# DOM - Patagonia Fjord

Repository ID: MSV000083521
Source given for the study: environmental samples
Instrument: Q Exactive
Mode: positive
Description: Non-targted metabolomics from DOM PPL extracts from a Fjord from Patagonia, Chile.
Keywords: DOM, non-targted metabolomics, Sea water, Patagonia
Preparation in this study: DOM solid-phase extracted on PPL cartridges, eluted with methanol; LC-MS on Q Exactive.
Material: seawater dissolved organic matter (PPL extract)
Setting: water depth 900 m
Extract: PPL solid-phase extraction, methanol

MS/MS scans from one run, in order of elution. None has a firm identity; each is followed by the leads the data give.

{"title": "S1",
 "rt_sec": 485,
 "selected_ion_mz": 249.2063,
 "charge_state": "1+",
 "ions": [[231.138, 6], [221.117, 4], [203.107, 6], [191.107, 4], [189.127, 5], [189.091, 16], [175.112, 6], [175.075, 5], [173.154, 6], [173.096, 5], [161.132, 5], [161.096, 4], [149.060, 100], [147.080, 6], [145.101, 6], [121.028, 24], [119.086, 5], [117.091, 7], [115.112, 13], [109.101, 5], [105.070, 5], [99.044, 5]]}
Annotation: Likely formula C13H28O4 ([M+H]+, ion C13H29O4+). Much of the strong signal is not assigned to this ion.

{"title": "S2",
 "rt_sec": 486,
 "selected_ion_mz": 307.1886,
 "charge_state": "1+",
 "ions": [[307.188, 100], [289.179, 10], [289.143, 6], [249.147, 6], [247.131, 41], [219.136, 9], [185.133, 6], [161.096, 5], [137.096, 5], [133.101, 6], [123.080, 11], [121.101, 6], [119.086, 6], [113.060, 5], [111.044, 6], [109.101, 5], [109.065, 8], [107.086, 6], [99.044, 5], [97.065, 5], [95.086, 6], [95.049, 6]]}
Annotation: Best ion formula, uncertain: C16H28NaO4+. This ion alone may not settle the call.
Fragment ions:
  307.188: precursor
  249.147: C13H22NaO3+ (loss of C3H6O)
  247.131: C13H20NaO3+ (loss of C3H8O)
  219.136: C12H20NaO2+ (loss of C4H8O2)
  185.133: C14H17+
  161.096: C11H13O+
  137.096: C9H13O+
  119.086: C9H11+
  113.060: C6H9O2+
  111.044: C6H7O2+
  109.101: C8H13+
  109.065: C7H9O+
  107.086: C8H11+
  99.044: C5H7O2+
  97.065: C6H9O+
  95.086: C7H11+
  95.049: C6H7O+

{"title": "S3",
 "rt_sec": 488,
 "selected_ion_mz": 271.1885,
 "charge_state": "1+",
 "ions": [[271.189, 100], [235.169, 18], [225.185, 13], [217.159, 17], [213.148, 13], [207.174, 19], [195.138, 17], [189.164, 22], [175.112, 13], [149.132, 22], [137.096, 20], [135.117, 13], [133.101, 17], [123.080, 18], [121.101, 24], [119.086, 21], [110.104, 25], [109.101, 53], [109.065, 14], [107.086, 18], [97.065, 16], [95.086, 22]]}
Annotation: Likely formula C13H28O4 ([M+Na]+, ion C13H28NaO4+). This ion alone may not settle the call.
Fragment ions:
  271.189: precursor
  149.132: C11H17+
  137.096: C9H13O+
  135.117: C10H15+
  119.086: C9H11+
  109.101: C8H13+
  109.065: C7H9O+
  107.086: C8H11+
  97.065: C6H9O+
  95.086: C7H11+

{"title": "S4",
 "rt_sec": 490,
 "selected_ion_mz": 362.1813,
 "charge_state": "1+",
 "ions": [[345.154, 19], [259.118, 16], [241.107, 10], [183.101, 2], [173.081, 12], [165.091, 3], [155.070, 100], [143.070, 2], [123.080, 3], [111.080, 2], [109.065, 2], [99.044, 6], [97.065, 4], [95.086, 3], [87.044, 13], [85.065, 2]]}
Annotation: [M+NH4]+ of C16H24O8; best candidate, uncertain: CC1CC(=O)OC(C)CC(=O)OC(C)CC(=O)OC(C)CC(=O)O1.
Fragment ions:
  345.154: C16H25O8+ (loss of NH3)
  259.118: C12H19O6+
  241.107: C12H17O5+
  173.081: C8H13O4+
  155.070: C8H11O3+
  99.044: C5H7O2+
  97.065: C6H9O+
  87.044: C4H7O2+
Structure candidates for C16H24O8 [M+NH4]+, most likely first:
  52% CC1CC(=O)OC(C)CC(=O)OC(C)CC(=O)OC(C)CC(=O)O1
  48% other

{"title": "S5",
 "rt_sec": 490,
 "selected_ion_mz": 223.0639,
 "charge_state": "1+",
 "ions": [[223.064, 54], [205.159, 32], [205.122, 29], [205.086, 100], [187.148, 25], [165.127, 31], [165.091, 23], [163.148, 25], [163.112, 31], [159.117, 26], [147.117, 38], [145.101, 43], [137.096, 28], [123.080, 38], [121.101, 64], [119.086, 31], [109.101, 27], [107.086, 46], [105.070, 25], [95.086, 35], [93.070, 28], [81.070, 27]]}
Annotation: By mass alone: 119.086 C9H11+, 107.086 C8H11+, 105.070 C8H9+, 95.086 C7H11+, 93.070 C7H9+, 81.070 C6H9+.

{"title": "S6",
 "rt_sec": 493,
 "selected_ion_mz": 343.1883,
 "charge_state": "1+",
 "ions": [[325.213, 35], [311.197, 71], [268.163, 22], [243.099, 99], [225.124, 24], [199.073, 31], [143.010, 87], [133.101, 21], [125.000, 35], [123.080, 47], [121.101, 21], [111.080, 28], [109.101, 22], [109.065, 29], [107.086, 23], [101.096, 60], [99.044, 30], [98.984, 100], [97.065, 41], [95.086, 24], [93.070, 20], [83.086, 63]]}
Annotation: By mass alone: 111.080 C7H11O+, 109.101 C8H13+, 109.065 C7H9O+, 107.086 C8H11+, 101.096 C6H13O+, 99.044 C5H7O2+, 97.065 C6H9O+, 95.086 C7H11+, 93.070 C7H9+, 83.086 C6H11+.

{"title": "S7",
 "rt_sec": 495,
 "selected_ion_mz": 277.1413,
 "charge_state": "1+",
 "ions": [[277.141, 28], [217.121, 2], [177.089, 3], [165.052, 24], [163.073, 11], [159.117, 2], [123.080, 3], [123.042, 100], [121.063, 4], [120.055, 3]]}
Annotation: Likely formula C14H22O4 ([M+Na]+, ion C14H22NaO4+).
Fragment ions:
  277.141: precursor
  165.052: C7H10NaO3+
  163.073: C8H12NaO2+
  123.042: C5H8NaO2+
  121.063: C6H10NaO+

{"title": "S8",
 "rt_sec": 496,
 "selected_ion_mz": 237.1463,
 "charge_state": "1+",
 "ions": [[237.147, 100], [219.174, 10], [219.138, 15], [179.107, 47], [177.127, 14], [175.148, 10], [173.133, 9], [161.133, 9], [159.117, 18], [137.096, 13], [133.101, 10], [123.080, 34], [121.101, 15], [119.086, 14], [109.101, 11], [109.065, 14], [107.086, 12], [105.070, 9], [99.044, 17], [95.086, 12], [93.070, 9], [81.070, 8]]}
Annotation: Likely formula C12H22O3 ([M+Na]+, ion C12H22NaO3+).
Fragment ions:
  237.147: precursor
  177.127: C12H17O+ (loss of H5NaO2)
  161.133: C12H17+ (loss of H5NaO3)
  159.117: C12H15+ (loss of H7NaO3)
  137.096: C9H13O+
  119.086: C9H11+
  109.101: C8H13+
  109.065: C7H9O+
  107.086: C8H11+
  105.070: C8H9+
  99.044: C5H7O2+
  95.086: C7H11+
  93.070: C7H9+
  81.070: C6H9+

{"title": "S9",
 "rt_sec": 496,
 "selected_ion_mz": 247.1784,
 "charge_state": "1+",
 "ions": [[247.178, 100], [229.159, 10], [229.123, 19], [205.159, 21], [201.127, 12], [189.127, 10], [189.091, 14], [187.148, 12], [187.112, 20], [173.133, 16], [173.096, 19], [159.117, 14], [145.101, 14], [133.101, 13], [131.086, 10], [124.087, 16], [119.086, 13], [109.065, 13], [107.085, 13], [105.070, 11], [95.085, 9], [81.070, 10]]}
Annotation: Ion formula C13H24N2NaO+; adduct and structure open. This ion alone may not settle the call.

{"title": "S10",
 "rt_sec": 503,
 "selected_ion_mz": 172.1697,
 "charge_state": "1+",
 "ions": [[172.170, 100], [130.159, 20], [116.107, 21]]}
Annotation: Likely formula C10H21NO ([M+H]+, ion C10H22NO+).
Fragment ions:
  172.170: precursor
  130.159: C8H20N+ (loss of C2H2O)
  116.107: C6H14NO+ (loss of C4H8)
Structure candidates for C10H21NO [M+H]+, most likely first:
  39% N,N-Dibutylacetamide, CCCCN(CCCC)C(C)=O
  61% other

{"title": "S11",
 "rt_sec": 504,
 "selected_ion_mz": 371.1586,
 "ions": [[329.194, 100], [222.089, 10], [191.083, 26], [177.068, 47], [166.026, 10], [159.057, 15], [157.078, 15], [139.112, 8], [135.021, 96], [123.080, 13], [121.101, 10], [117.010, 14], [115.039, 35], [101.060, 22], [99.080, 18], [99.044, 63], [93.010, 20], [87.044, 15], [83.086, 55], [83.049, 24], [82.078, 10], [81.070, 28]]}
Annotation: By mass alone: 139.112 C9H15O+, 115.039 C5H7O3+, 101.060 C5H9O2+, 99.080 C6H11O+, 99.044 C5H7O2+, 87.044 C4H7O2+, 83.086 C6H11+, 83.049 C5H7O+, 81.070 C6H9+.

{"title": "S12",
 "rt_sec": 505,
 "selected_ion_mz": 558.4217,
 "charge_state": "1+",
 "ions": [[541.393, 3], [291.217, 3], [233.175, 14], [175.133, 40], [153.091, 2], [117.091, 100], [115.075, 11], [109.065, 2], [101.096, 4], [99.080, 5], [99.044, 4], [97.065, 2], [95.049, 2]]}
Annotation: [M+NH4]+ of C27H56O10; best candidate, uncertain: PPG (9), CC(O)COC(C)COC(C)COC(C)COC(C)COC(C)COC(C)COC(C)COC(C)CO.
Fragment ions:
  233.175: C12H25O4+
  175.133: C9H19O3+
  117.091: C6H13O2+
  115.075: C6H11O2+
  99.080: C6H11O+
Structure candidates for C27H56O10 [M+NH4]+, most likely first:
  66% PPG (9), CC(O)COC(C)COC(C)COC(C)COC(C)COC(C)COC(C)COC(C)COC(C)CO
  34% other

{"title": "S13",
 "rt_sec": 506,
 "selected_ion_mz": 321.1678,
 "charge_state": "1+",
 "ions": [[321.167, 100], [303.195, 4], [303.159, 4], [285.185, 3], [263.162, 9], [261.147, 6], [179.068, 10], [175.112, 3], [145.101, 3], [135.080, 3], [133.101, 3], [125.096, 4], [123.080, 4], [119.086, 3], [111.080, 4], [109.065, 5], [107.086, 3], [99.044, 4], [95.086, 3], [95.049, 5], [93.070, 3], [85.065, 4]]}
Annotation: Best ion formula, uncertain: C16H26NaO5+. This ion alone may not settle the call.
Fragment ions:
  321.167: precursor
  263.162: C14H24NaO3+ (loss of C2H2O2)
  261.147: C14H22NaO3+ (loss of C2H4O2)
  179.068: C8H12NaO3+
  175.112: C12H15O+
  145.101: C11H13+
  125.096: C8H13O+
  119.086: C9H11+
  111.080: C7H11O+
  109.065: C7H9O+
  107.086: C8H11+
  99.044: C5H7O2+
  95.086: C7H11+
  95.049: C6H7O+
  93.070: C7H9+
  85.065: C5H9O+

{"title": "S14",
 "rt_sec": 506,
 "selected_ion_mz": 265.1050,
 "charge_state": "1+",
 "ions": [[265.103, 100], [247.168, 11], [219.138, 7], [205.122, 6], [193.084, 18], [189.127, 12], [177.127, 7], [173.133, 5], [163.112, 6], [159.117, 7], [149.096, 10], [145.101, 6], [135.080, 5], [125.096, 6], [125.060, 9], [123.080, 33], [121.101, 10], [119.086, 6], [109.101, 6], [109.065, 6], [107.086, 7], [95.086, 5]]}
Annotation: By mass alone: 163.112 C11H15O+, 149.096 C10H13O+, 125.096 C8H13O+, 125.060 C7H9O2+, 119.086 C9H11+, 109.101 C8H13+, 109.065 C7H9O+, 107.086 C8H11+, 95.086 C7H11+.

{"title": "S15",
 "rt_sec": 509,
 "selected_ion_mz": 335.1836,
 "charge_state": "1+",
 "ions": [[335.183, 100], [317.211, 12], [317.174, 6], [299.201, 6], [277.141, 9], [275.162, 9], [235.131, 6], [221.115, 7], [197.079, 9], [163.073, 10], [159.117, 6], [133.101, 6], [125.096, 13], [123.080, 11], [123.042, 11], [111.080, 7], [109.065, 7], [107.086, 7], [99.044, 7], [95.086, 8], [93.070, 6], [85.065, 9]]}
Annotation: Likely formula C17H28O5 ([M+Na]+, ion C17H28NaO5+).
Fragment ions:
  335.183: precursor
  277.141: C14H22NaO4+ (loss of C3H6O)
  275.162: C15H24NaO3+ (loss of C2H4O2)
  235.131: C12H20NaO3+
  221.115: C11H18NaO3+
  197.079: C8H14NaO4+
  163.073: C8H12NaO2+
  159.117: C12H15+
  125.096: C8H13O+
  123.042: C5H8NaO2+
  111.080: C7H11O+
  109.065: C7H9O+
  107.086: C8H11+
  99.044: C5H7O2+
  95.086: C7H11+
  93.070: C7H9+
  85.065: C5H9O+

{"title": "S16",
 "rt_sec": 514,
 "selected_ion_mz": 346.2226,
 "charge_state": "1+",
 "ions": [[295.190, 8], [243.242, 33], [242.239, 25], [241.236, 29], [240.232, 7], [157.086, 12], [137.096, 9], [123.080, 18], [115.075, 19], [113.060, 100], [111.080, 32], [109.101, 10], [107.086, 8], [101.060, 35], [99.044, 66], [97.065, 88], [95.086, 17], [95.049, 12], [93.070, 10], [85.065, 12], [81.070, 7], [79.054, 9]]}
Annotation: Likely formula C17H28O6 ([M+NH4]+, ion C17H32NO6+).
Fragment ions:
  240.232: C15H30NO+
  157.086: C8H13O3+
  137.096: C9H13O+
  115.075: C6H11O2+
  113.060: C6H9O2+
  111.080: C7H11O+
  109.101: C8H13+
  107.086: C8H11+
  101.060: C5H9O2+
  99.044: C5H7O2+
  97.065: C6H9O+
  95.086: C7H11+
  95.049: C6H7O+
  93.070: C7H9+
  85.065: C5H9O+
  81.070: C6H9+
  79.054: C6H7+

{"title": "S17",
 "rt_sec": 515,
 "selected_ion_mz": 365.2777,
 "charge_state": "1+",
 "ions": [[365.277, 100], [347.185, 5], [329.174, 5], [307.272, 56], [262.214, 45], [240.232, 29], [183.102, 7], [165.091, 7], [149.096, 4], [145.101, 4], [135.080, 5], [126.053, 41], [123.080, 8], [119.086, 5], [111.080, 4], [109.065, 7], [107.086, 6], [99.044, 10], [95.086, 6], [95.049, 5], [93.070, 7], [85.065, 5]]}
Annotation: Tentatively Lauramidopropyl betaine, CCCCCCCCCCCC(=O)NCCC[N+](C)(C)CC(=O)[O-] or a related isomer (C19H38N2O3, [M+Na]+). This scan alone may not settle the call.
Fragment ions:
  365.277: precursor
  307.272: C17H36N2NaO+ (loss of C2H2O2)
  262.214: C15H29NNaO+
  240.232: C15H30NO+
  183.102: C10H15O3+
  165.091: C10H13O2+
  149.096: C10H13O+
  145.101: C11H13+
  126.053: C4H9NNaO2+
  119.086: C9H11+
  111.080: C7H11O+
  109.065: C7H9O+
  107.086: C8H11+
  99.044: C5H7O2+
  95.086: C7H11+
  95.049: C6H7O+
  93.070: C7H9+
  85.065: C5H9O+
Structure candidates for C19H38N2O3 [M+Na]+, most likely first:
  57% Lauramidopropyl betaine, CCCCCCCCCCCC(=O)NCCC[N+](C)(C)CC(=O)[O-]
  43% other

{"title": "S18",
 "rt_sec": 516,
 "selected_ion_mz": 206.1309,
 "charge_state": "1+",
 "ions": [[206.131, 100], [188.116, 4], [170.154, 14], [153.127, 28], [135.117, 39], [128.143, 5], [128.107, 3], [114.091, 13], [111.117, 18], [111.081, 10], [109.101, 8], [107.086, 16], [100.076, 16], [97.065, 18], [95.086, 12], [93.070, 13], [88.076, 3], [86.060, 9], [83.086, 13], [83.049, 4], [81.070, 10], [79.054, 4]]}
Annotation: Best ion formula, uncertain: C10H21ClNO+.
Fragment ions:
  206.131: precursor
  170.154: C10H20NO+ (loss of HCl)
  128.143: C8H18N+ (loss of C2H3ClO)
  128.107: C7H14NO+ (loss of C3H7Cl)
  114.091: C6H12NO+ (loss of C4H9Cl)
  111.117: C8H15+ (loss of C2H6ClNO)
  111.081: C7H11O+ (loss of C3H10ClN)
  109.101: C8H13+ (loss of C2H8ClNO)
  107.086: C8H11+ (loss of C2H10ClNO)
  100.076: C5H10NO+
  97.065: C6H9O+
  95.086: C7H11+
  93.070: C7H9+
  88.076: C4H10NO+
  86.060: C4H8NO+
  83.086: C6H11+
  83.049: C5H7O+
  81.070: C6H9+
  79.054: C6H7+

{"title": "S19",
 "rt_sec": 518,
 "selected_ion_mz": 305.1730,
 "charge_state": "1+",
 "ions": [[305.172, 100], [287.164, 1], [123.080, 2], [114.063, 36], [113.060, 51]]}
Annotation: Best ion formula, uncertain: C16H26NaO4+. This ion alone may not settle the call.
Fragment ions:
  305.172: precursor
  113.060: C6H9O2+

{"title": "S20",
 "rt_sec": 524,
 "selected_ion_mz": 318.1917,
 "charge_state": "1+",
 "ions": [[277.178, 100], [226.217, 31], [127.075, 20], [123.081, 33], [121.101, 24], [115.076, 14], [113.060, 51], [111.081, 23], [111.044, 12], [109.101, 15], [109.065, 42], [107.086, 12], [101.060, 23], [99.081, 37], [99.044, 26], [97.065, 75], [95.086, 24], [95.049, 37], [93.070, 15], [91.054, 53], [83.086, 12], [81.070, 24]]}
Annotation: Best ion formula, uncertain: C15H28NO6+.
Fragment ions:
  127.075: C7H11O2+
  115.076: C6H11O2+
  113.060: C6H9O2+
  111.081: C7H11O+
  111.044: C6H7O2+
  109.101: C8H13+
  109.065: C7H9O+
  107.086: C8H11+
  101.060: C5H9O2+
  99.081: C6H11O+
  99.044: C5H7O2+
  97.065: C6H9O+
  95.086: C7H11+
  95.049: C6H7O+
  93.070: C7H9+
  91.054: C7H7+
  83.086: C6H11+
  81.070: C6H9+

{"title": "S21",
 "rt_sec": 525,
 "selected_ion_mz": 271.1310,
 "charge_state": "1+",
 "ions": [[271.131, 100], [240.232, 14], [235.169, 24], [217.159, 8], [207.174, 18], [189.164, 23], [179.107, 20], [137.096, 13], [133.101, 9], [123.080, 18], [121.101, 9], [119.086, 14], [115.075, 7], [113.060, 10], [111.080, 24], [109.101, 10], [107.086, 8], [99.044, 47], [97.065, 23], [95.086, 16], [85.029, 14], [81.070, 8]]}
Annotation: Best ion formula, uncertain: C15H20NaO3+. This scan alone may not settle the call.
Fragment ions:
  271.131: precursor
  179.107: C11H15O2+ (loss of C4H5NaO)
  137.096: C9H13O+
  119.086: C9H11+
  115.075: C6H11O2+
  113.060: C6H9O2+
  111.080: C7H11O+
  109.101: C8H13+
  107.086: C8H11+
  99.044: C5H7O2+
  97.065: C6H9O+
  95.086: C7H11+
  85.029: C4H5O2+
  81.070: C6H9+
Structure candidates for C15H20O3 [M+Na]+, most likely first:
  33% Amiloxate, COc1ccc(C=CC(=O)OCCC(C)C)cc1
  67% other

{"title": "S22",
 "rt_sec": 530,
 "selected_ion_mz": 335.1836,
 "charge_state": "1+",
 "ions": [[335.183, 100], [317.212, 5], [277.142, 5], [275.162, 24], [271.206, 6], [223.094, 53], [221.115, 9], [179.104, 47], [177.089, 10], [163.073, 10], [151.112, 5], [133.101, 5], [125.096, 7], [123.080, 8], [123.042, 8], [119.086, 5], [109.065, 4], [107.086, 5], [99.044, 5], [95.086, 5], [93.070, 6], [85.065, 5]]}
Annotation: Likely formula C17H28O5 ([M+Na]+, ion C17H28NaO5+).
Fragment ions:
  335.183: precursor
  277.142: C14H22NaO4+ (loss of C3H6O)
  275.162: C15H24NaO3+ (loss of C2H4O2)
  223.094: C10H16NaO4+
  221.115: C11H18NaO3+
  179.104: C9H16NaO2+
  177.089: C9H14NaO2+
  163.073: C8H12NaO2+
  151.112: C10H15O+
  125.096: C8H13O+
  123.042: C5H8NaO2+
  119.086: C9H11+
  109.065: C7H9O+
  107.086: C8H11+
  99.044: C5H7O2+
  95.086: C7H11+
  93.070: C7H9+
  85.065: C5H9O+
